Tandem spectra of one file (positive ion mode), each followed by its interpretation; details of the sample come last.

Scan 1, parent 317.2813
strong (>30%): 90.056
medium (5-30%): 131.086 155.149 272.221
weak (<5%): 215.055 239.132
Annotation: Neutral losses: C2H7N to 272.221. Candidate ion formulas, none certain: C17H37N2O3+ 0.41. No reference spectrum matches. tR 16.1 min.

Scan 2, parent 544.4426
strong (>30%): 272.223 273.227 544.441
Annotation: Candidate ion formulas, none certain: C31H62NO4S+ 0.38. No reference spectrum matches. tR 16.1 min.

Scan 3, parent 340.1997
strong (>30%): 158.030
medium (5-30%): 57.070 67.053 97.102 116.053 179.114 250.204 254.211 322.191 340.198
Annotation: No confident formula. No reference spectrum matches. tR 16.1 min.

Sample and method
Acquired on: 6545 Q-TOF LC/MS
Study design: Bronchoalveolar lavage fluid from mice with or without induced acute respiratory distress syndrome (ARDS) was profiled by untargeted metabolomics. ARDS mice were treated with engineered extracellular vesicles carrying IL10 or IL4, compared with LPS-only and sham groups and healthy controls.
Run type: pooled QC
Dataset: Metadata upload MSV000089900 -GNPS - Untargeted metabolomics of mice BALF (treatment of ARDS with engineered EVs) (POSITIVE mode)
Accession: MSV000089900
